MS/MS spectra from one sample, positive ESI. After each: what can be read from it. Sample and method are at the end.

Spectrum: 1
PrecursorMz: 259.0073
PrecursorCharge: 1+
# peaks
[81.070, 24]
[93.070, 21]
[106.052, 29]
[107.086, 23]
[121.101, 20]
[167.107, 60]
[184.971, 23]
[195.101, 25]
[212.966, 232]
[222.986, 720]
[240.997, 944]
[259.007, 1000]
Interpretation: [M+H]+ of C9H11BrN2O2; best candidate, uncertain: 5-bromo-2-[ethyl(methyl)amino]pyridine-3-carboxylic acid, CCN(C)c1ncc(Br)cc1C(=O)O. Elutes at 3.3 min.
Possible structures for C9H11BrN2O2 [M+H]+ (probability): 5-bromo-2-[ethyl(methyl)amino]pyridine-3-carboxylic acid, CCN(C)c1ncc(Br)cc1C(=O)O, p=65%; none of these, p=35%
Annotated peaks: 259.007 precursor; 240.997 C9H10BrN2O+ (loss of H2O); 222.986 C9H8BrN2+ (loss of 2 H2O); 212.966 C7H6BrN2O+ (loss of C2H6O)

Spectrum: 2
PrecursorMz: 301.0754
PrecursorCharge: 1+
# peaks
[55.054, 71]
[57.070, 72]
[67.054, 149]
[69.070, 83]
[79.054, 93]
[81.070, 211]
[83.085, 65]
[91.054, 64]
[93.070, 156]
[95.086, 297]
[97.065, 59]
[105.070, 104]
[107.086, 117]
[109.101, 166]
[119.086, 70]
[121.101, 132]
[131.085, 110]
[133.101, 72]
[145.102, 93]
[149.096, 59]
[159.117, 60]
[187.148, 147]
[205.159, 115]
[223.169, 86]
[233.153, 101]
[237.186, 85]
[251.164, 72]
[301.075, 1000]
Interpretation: Low-mass fragments fit 159.117 C12H15+, 149.096 C10H13O+, 145.102 C11H13+, 133.101 C10H13+, 131.085 C10H11+, 119.086 C9H11+, 109.101 C8H13+, 107.086 C8H11+, 105.070 C8H9+, 97.065 C6H9O+, 95.086 C7H11+, 93.070 C7H9+, 91.054 C7H7+, 83.085 C6H11+, 81.070 C6H9+, 79.054 C6H7+, 69.070 C5H9+, 67.054 C5H7+, 57.070 C4H9+, 55.054 C4H7+. Formula candidates: C15H19Cl2O2+ (score 0.25, explains 78%); C14H13N4O2S+ (score 0.09, explains 72%). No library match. Elutes at 3.4 min.

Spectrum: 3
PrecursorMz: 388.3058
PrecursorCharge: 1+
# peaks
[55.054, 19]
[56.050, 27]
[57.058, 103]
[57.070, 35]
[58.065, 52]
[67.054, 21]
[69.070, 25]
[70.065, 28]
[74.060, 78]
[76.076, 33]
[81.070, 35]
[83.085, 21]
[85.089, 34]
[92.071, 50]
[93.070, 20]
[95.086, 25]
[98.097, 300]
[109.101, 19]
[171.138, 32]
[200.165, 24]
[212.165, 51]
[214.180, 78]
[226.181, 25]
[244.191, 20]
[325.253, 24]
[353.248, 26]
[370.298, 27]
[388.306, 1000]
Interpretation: Tentative composition C21H42NO5+. This scan alone may not settle the call. Elutes at 3.4 min.
Annotated peaks: 388.306 precursor; 244.191 C13H26NO3+; 226.181 C13H24NO2+; 214.180 C12H24NO2+; 212.165 C12H22NO2+; 200.165 C11H22NO2+; 171.138 C10H19O2+; 109.101 C8H13+; 98.097 C6H12N+; 95.086 C7H11+; 93.070 C7H9+; 92.071 C3H10NO2+; 83.085 C6H11+; 81.070 C6H9+; 76.076 C3H10NO+; 74.060 C3H8NO+; 70.065 C4H8N+; 69.070 C5H9+; 67.054 C5H7+; 58.065 C3H8N+; 57.070 C4H9+; 56.050 C3H6N+; 55.054 C4H7+

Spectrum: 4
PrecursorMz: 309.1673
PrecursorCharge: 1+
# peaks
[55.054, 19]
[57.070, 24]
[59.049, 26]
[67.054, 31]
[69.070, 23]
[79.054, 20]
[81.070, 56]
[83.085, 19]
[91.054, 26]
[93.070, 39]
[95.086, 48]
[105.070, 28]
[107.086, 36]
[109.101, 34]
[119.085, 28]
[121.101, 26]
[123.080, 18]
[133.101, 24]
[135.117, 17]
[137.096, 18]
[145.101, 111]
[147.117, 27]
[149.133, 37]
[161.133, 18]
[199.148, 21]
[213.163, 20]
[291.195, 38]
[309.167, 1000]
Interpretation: Ion C15H26NaO5+, likely [M+Na]+ of C15H26O5; structure open. Elutes at 3.4 min.
Annotated peaks: 309.167 precursor; 161.133 C12H17+; 149.133 C11H17+; 147.117 C11H15+; 145.101 C11H13+; 137.096 C9H13O+; 135.117 C10H15+; 133.101 C10H13+; 123.080 C8H11O+; 119.085 C9H11+; 109.101 C8H13+; 107.086 C8H11+; 105.070 C8H9+; 95.086 C7H11+; 93.070 C7H9+; 91.054 C7H7+; 83.085 C6H11+; 81.070 C6H9+; 79.054 C6H7+; 69.070 C5H9+; 67.054 C5H7+; 59.049 C3H7O+; 57.070 C4H9+; 55.054 C4H7+

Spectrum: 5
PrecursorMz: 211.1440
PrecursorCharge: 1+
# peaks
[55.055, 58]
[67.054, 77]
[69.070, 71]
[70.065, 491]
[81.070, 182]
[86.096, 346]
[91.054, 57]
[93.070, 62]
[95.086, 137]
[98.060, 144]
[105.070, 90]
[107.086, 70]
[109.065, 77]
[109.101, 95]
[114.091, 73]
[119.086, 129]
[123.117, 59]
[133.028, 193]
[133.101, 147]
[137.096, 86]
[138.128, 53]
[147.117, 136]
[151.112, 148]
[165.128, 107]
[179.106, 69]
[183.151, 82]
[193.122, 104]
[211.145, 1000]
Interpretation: Likely Cyclo(proline-leucine), CC(C)CC1NC(=O)C2CCCN2C1=O or a close isomer (C11H18N2O2, [M+H]+). Class: Carboxylic acids and derivatives. Elutes at 3.4 min.
Possible structures for C11H18N2O2 [M+H]+ (probability): Cyclo(proline-leucine), CC(C)CC1NC(=O)C2CCCN2C1=O, p=46%; none of these, p=54%
Annotated peaks: 211.145 precursor; 151.112 C10H15O+ (loss of CH4N2O); 138.128 C9H16N+ (loss of C2H3NO2); 137.096 C9H13O+ (loss of C2H6N2O); 133.101 C10H13+ (loss of CH6N2O2); 123.117 C9H15+ (loss of C2H4N2O2); 119.086 C9H11+ (loss of C2H8N2O2); 114.091 C6H12NO+ (loss of C5H7NO); 109.101 C8H13+; 109.065 C7H9O+; 107.086 C8H11+; 105.070 C8H9+; 98.060 C5H8NO+; 95.086 C7H11+; 93.070 C7H9+; 91.054 C7H7+; 86.096 C5H12N+; 81.070 C6H9+; 70.065 C4H8N+; 69.070 C5H9+; 67.054 C5H7+; 55.055 C4H7+

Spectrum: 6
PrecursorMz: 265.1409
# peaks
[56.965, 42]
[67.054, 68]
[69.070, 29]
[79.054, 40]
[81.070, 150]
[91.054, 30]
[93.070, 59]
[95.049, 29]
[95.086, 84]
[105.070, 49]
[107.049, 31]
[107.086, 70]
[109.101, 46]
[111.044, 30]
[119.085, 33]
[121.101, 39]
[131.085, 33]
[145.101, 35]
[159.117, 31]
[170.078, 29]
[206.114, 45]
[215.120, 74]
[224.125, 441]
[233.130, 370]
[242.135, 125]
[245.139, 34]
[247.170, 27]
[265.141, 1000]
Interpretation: Tentative composition C13H22NaO4+. Elutes at 3.4 min.

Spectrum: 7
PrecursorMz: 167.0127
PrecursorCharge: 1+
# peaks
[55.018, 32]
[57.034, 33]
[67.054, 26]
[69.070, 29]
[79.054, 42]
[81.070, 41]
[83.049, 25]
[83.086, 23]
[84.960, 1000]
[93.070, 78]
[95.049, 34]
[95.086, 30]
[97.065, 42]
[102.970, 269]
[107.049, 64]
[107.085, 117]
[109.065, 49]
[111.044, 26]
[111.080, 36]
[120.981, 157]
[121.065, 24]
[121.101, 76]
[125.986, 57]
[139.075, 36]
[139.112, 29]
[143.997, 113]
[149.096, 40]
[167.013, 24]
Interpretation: Reads as inorganic or metal-containing ion. This scan alone may not settle the call. Elutes at 3.4 min.

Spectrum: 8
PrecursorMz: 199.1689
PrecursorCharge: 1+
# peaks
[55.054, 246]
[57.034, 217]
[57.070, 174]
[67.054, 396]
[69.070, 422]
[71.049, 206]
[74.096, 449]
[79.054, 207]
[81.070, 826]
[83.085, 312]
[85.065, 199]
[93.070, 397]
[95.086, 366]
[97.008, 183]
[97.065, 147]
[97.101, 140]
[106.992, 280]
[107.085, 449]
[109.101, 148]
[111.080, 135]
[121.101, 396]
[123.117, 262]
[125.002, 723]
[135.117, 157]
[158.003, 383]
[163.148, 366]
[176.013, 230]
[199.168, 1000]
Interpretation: Precursor loses 2 H2O to 163.148. Low-mass fragments fit 123.117 C9H15+, 109.101 C8H13+, 97.101 C7H13+, 97.065 C6H9O+, 95.086 C7H11+, 83.085 C6H11+, 81.070 C6H9+, 69.070 C5H9+, 67.054 C5H7+, 57.070 C4H9+, 57.034 C3H5O+, 55.054 C4H7+. No formula scored well. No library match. Elutes at 3.5 min.

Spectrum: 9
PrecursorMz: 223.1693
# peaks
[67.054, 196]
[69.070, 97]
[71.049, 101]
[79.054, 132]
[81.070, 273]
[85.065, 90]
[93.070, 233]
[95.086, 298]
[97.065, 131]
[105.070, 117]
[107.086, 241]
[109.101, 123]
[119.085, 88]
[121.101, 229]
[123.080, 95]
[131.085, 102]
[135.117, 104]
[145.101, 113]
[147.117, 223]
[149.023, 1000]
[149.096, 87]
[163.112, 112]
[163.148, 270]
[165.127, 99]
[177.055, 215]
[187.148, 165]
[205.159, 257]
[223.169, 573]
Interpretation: Composition C14H23O2+; not identified further. Elutes at 3.5 min.
Annotated peaks: 223.169 precursor; 205.159 C14H21O+ (loss of H2O); 187.148 C14H19+ (loss of 2 H2O); 165.127 C11H17O+ (loss of C3H6O); 163.148 C12H19+ (loss of C2H4O2); 163.112 C11H15O+ (loss of C3H8O); 149.096 C10H13O+ (loss of C4H10O); 147.117 C11H15+ (loss of C3H8O2); 145.101 C11H13+ (loss of C3H10O2); 135.117 C10H15+ (loss of C4H8O2); 123.080 C8H11O+; 119.085 C9H11+; 109.101 C8H13+; 107.086 C8H11+; 105.070 C8H9+; 97.065 C6H9O+; 95.086 C7H11+; 93.070 C7H9+; 85.065 C5H9O+; 81.070 C6H9+; 79.054 C6H7+; 71.049 C4H7O+; 69.070 C5H9+; 67.054 C5H7+

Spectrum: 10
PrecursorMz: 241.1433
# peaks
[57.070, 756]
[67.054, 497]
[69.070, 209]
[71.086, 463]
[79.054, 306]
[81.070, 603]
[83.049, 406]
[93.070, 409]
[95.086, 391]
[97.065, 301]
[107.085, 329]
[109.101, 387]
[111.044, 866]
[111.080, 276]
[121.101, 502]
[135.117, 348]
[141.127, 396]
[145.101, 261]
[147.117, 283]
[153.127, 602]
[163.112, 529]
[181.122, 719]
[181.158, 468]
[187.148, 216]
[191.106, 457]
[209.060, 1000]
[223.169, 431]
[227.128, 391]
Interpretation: Composition C13H21O4+; not identified further. Elutes at 3.5 min.
Annotated peaks: 227.128 C12H19O4+ (loss of CH2); 191.106 C12H15O2+ (loss of CH6O2); 181.122 C11H17O2+ (loss of C2H4O2); 163.112 C11H15O+ (loss of C2H6O3); 153.127 C10H17O+ (loss of C3H4O3); 147.117 C11H15+ (loss of C2H6O4); 145.101 C11H13+ (loss of C2H8O4); 141.127 C9H17O+; 135.117 C10H15+; 111.080 C7H11O+; 111.044 C6H7O2+; 109.101 C8H13+; 107.085 C8H11+; 97.065 C6H9O+; 95.086 C7H11+; 93.070 C7H9+; 83.049 C5H7O+; 81.070 C6H9+; 79.054 C6H7+; 71.086 C5H11+; 69.070 C5H9+; 67.054 C5H7+; 57.070 C4H9+

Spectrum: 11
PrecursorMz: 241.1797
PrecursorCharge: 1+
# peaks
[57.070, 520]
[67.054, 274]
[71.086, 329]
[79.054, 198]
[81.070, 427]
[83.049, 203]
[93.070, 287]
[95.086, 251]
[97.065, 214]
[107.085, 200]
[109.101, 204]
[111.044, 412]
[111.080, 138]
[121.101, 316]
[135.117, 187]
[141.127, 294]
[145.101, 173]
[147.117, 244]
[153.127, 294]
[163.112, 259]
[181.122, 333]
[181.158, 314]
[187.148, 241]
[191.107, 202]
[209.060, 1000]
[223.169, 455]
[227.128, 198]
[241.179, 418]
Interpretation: Composition C14H25O3+; not identified further. Elutes at 3.5 min.
Annotated peaks: 241.179 precursor; 223.169 C14H23O2+ (loss of H2O); 187.148 C14H19+ (loss of 3 H2O); 181.158 C12H21O+ (loss of C2H4O2); 181.122 C11H17O2+ (loss of C3H8O); 163.112 C11H15O+ (loss of C3H10O2); 153.127 C10H17O+ (loss of C4H8O2); 147.117 C11H15+ (loss of C3H10O3); 145.101 C11H13+ (loss of C3H12O3); 141.127 C9H17O+; 135.117 C10H15+; 111.080 C7H11O+; 111.044 C6H7O2+; 109.101 C8H13+; 107.085 C8H11+; 97.065 C6H9O+; 95.086 C7H11+; 93.070 C7H9+; 83.049 C5H7O+; 81.070 C6H9+; 79.054 C6H7+; 71.086 C5H11+; 67.054 C5H7+; 57.070 C4H9+

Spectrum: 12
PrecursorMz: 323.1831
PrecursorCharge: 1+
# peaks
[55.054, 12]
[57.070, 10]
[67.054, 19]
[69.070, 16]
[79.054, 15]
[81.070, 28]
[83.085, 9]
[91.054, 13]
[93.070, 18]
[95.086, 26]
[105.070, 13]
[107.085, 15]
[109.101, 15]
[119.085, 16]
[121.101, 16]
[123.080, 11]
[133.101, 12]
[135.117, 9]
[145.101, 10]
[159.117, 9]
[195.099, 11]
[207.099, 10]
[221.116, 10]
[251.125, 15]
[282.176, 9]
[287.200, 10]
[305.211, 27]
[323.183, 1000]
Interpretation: Ion C16H28NaO5+, likely [M+Na]+ of C16H28O5; structure open. Elutes at 3.5 min.
Annotated peaks: 323.183 precursor; 251.125 C12H20NaO4+ (loss of C4H8O); 221.116 C11H18NaO3+; 207.099 C10H16NaO3+; 195.099 C9H16NaO3+; 159.117 C12H15+; 145.101 C11H13+; 135.117 C10H15+; 133.101 C10H13+; 123.080 C8H11O+; 119.085 C9H11+; 109.101 C8H13+; 107.085 C8H11+; 105.070 C8H9+; 95.086 C7H11+; 93.070 C7H9+; 91.054 C7H7+; 83.085 C6H11+; 81.070 C6H9+; 79.054 C6H7+; 69.070 C5H9+; 67.054 C5H7+; 57.070 C4H9+; 55.054 C4H7+

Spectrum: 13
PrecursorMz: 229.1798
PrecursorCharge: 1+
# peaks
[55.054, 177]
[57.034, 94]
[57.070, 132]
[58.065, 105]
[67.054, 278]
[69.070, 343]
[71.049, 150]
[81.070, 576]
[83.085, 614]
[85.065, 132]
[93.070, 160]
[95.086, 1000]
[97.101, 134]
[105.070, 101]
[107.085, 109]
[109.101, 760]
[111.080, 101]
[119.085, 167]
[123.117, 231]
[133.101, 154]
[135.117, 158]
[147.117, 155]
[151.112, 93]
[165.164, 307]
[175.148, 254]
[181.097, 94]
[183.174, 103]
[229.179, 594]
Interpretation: Ion C13H25O3+, likely [M+H]+ of C13H24O3; structure open. Elutes at 3.6 min.
Possible structures for C13H24O3 [M+H]+ (probability): 12-keto tridecanoic acid, CC(=O)CCCCCCCCCCC(=O)O, p=15%; none of these, p=85%
Annotated peaks: 229.179 precursor; 183.174 C12H23O+ (loss of CH2O2); 175.148 C13H19+ (loss of 3 H2O); 165.164 C12H21+ (loss of CH2O2 + H2O); 151.112 C10H15O+ (loss of C3H10O2); 147.117 C11H15+ (loss of C2H10O3); 135.117 C10H15+ (loss of C3H10O3); 133.101 C10H13+ (loss of C3H12O3); 123.117 C9H15+; 119.085 C9H11+; 111.080 C7H11O+; 109.101 C8H13+; 107.085 C8H11+; 105.070 C8H9+; 97.101 C7H13+; 95.086 C7H11+; 93.070 C7H9+; 85.065 C5H9O+; 83.085 C6H11+; 81.070 C6H9+; 71.049 C4H7O+; 69.070 C5H9+; 67.054 C5H7+; 57.070 C4H9+; 57.034 C3H5O+; 55.054 C4H7+

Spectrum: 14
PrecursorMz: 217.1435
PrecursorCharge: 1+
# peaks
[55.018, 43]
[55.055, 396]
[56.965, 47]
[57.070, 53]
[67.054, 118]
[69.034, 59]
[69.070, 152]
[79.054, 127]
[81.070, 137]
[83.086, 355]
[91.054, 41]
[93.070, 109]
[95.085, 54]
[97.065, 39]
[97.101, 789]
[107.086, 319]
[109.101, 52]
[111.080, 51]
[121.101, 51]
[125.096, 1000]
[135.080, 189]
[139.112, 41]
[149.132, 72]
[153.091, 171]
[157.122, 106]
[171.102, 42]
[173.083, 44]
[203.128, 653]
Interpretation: [M+H]+ of C11H20O4; best candidate, uncertain: Dimethyl azelate, COC(=O)CCCCCCCC(=O)OC. Class: Fatty Acyls. Elutes at 3.6 min.
Possible structures for C11H20O4 [M+H]+ (probability): Dimethyl azelate, COC(=O)CCCCCCCC(=O)OC, p=69%; 10-Methoxy-10-oxodecanoic acid, COC(=O)CCCCCCCCC(=O)O, p=4%; none of these, p=27%
Annotated peaks: 203.128 C10H19O4+ (loss of CH2); 171.102 C9H15O3+ (loss of C2H6O); 157.122 C9H17O2+ (loss of C2H4O2); 153.091 C9H13O2+ (loss of C2H8O2); 139.112 C9H15O+ (loss of C2H6O3); 135.080 C9H11O+ (loss of C2H10O3); 125.096 C8H13O+ (loss of C3H8O3); 111.080 C7H11O+; 109.101 C8H13+; 107.086 C8H11+; 97.101 C7H13+; 95.085 C7H11+; 93.070 C7H9+; 91.054 C7H7+; 83.086 C6H11+; 81.070 C6H9+; 79.054 C6H7+; 69.070 C5H9+; 69.034 C4H5O+; 67.054 C5H7+; 57.070 C4H9+; 55.055 C4H7+; 55.018 C3H3O+

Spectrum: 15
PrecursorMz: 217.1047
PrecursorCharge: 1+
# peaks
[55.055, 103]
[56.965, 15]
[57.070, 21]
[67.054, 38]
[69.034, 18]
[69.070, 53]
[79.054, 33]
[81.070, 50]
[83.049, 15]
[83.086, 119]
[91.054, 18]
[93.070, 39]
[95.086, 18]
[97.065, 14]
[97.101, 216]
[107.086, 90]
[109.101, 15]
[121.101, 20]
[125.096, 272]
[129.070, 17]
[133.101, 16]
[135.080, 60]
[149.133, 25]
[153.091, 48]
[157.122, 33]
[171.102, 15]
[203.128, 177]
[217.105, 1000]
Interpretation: Ion C8H18NaO5+, likely [M+Na]+ of C8H18O5; structure open. Elutes at 3.6 min.
Annotated peaks: 217.105 precursor; 125.096 C8H13O+ (loss of H5NaO4); 109.101 C8H13+; 107.086 C8H11+; 97.101 C7H13+; 97.065 C6H9O+; 95.086 C7H11+; 93.070 C7H9+; 91.054 C7H7+; 83.086 C6H11+; 83.049 C5H7O+; 81.070 C6H9+; 79.054 C6H7+; 69.070 C5H9+; 69.034 C4H5O+; 67.054 C5H7+; 57.070 C4H9+; 55.055 C4H7+

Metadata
Source given for the study: community of bacterial strains
Acquired on: Q Exactive Plus
Preparation in this study: Strains grown in marine broth 14 days at 25 C, ethyl acetate extraction, C18 SPE cleanup, Hypersil GOLD C18 column, Q Exactive Plus, positive mode data-dependent MS/MS.
Sample metadata: method: Q Exactive Plus, C18, positive mode; material: bacterial culture ethyl acetate extract; extract: ethyl acetate; setting: sponge inner cup; medium: marine broth
Study: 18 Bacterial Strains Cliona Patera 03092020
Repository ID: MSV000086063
